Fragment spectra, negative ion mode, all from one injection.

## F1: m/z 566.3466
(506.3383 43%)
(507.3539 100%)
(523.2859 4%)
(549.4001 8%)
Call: Ion formula probably C27H53NO9P-. It comes off at 89.3 min. Collision energy 35.

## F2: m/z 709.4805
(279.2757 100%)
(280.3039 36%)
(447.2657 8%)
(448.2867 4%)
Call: Ion formula probably C40H70O8P-. This scan alone may not settle the call. Much of the strong signal is not assigned to this ion. It comes off at 89.3 min. Collision energy 35.

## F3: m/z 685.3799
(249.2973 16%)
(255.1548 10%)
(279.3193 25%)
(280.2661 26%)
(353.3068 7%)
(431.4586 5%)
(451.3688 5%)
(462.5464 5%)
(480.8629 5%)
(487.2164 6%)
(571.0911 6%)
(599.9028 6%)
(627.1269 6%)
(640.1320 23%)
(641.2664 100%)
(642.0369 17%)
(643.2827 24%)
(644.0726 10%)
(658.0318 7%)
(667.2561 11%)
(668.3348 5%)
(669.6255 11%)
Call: Main product ions: 487.2164 C23H35O11-, 353.3068 C22H41O3-. Ion formula probably C35H57O13-. Much of the strong signal is not assigned to this ion. It comes off at 89.4 min. Collision energy 35.

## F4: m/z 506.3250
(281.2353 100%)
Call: Ion formula probably C25H49NO7P-. Another ion of the same compound would help confirm this. It comes off at 89.4 min. Collision energy 35.

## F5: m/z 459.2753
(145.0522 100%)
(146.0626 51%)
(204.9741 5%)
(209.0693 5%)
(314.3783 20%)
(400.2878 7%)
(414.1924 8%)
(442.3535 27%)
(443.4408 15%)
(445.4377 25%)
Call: Ion formula probably C27H39O6-. Much of the strong signal is not assigned to this ion. It comes off at 89.6 min. Collision energy 35.

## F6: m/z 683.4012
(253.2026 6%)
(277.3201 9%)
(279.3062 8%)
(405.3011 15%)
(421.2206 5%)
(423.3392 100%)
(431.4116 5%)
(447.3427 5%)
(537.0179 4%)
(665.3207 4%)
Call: Ion formula probably C36H59O12-. This scan alone may not settle the call. It comes off at 89.6 min. Collision energy 35.

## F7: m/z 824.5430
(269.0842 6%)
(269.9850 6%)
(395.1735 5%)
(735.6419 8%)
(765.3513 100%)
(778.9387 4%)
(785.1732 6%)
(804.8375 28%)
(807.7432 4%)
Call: Ion formula probably C45H79NO10P-. This scan alone may not settle the call. Much of the strong signal is not assigned to this ion. It comes off at 89.7 min. Collision energy 35.

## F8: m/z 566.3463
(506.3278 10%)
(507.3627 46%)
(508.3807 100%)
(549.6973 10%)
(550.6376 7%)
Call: Ion formula probably C27H53NO9P-. This scan alone may not settle the call. Much of the strong signal is not assigned to this ion. It comes off at 89.8 min. Collision energy 35.

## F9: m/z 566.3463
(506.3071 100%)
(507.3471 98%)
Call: Ion formula probably C27H53NO9P-. This scan alone may not settle the call. Much of the strong signal is not assigned to this ion. It comes off at 89.8 min. Collision energy 35.

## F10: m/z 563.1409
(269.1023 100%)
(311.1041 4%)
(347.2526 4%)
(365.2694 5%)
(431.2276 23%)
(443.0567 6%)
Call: C26H27O14-; most likely C26H28O14 as [M-H]-. No structure assigned. This scan alone may not settle the call. The spectrum may be mixed. It comes off at 89.8 min. Collision energy 35.
Chance of each structure for C26H28O14 [M-H]-: Apiin, O=c1cc(-c2ccc(O)cc2)oc2cc(OC3OC(CO)C(O)C(O)C3OC3OCC(O)(CO)C3O)cc(O)c12 (0.16); something else (0.84)

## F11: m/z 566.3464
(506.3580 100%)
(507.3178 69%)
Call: Ion formula probably C27H53NO9P-. This scan alone may not settle the call. It comes off at 89.9 min. Collision energy 35.

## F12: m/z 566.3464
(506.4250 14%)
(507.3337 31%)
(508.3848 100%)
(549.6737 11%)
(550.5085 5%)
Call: Ion formula probably C27H53NO9P-. Much of the strong signal is not assigned to this ion. It comes off at 89.9 min. Collision energy 35.

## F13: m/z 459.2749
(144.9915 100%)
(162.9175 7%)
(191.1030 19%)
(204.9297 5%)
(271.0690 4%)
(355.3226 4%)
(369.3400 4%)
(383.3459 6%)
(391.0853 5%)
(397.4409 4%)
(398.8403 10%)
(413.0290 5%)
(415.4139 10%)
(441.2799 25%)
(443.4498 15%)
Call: Ion formula probably C27H39O6-. This scan alone may not settle the call. Much of the strong signal is not assigned to this ion. It comes off at 89.9 min. Collision energy 35.

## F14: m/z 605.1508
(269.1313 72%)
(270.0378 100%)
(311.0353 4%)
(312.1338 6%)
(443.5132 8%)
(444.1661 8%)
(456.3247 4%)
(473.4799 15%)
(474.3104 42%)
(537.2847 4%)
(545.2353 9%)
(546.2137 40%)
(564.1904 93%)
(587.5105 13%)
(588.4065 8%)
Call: Ion formula probably C28H29O15-. This scan alone may not settle the call. Much of the strong signal is not assigned to this ion. It comes off at 90.0 min. Collision energy 35.

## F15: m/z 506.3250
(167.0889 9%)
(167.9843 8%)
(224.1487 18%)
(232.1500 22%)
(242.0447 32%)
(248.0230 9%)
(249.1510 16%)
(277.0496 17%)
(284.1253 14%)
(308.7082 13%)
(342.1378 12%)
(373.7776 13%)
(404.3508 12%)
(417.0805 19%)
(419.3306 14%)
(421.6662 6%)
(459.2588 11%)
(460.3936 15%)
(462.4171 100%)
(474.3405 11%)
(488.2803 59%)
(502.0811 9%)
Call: Ion formula probably C25H49NO7P-. Another ion of the same compound would help confirm this. Much of the strong signal is not assigned to this ion. It comes off at 90.0 min. Collision energy 35.

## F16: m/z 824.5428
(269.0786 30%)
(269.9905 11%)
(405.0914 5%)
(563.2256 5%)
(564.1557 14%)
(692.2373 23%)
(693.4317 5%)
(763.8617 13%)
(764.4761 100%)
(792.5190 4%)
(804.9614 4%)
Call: Ion formula probably C45H79NO10P-. This scan alone may not settle the call. Much of the strong signal is not assigned to this ion. It comes off at 90.1 min. Collision energy 35.

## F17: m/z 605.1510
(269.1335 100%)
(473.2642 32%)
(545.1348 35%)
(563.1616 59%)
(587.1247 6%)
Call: Ion formula probably C28H29O15-. This scan alone may not settle the call. It comes off at 90.1 min. Collision energy 35.

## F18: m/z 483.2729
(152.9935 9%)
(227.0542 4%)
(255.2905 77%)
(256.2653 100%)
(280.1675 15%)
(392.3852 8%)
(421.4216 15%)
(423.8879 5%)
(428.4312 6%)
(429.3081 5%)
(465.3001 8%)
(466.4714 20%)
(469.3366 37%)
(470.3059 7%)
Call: Ion formula probably C22H44O9P-. This scan alone may not settle the call. Much of the strong signal is not assigned to this ion. It comes off at 90.2 min. Collision energy 35.

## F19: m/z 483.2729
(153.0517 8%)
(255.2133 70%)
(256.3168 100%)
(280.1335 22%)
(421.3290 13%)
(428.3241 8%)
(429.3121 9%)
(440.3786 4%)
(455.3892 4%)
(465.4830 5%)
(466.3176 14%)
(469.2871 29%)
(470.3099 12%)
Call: Ion formula probably C22H44O9P-. This scan alone may not settle the call. Much of the strong signal is not assigned to this ion. It comes off at 90.2 min. Collision energy 35.

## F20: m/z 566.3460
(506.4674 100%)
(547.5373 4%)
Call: Ion formula probably C27H53NO9P-. This scan alone may not settle the call. Much of the strong signal is not assigned to this ion. It comes off at 90.4 min. Collision energy 35.

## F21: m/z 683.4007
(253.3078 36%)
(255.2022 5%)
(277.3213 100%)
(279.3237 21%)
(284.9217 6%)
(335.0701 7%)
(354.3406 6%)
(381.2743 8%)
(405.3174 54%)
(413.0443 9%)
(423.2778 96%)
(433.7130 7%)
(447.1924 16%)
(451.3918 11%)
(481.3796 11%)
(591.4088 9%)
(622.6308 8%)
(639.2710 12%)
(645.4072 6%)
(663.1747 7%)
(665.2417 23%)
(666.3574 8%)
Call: Ion formula probably C36H59O12-. Much of the strong signal is not assigned to this ion. It comes off at 90.4 min. Collision energy 35.

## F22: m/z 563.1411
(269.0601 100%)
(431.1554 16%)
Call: Composition C26H27O14-; not identified further. This scan alone may not settle the call. The spectrum may be mixed. It comes off at 90.4 min. Collision energy 35.

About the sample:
Listed for the study as a whole: Petroselinum crispum, blank sample
MS platform: LTQ-FT (Thermo Fisher Scientific)
This injection: cultivar: Paramount; tissue: shoot; organism: Petroselinum crispum; treatment: greenhouse grown
Data set: LC-MS analysis of parsley
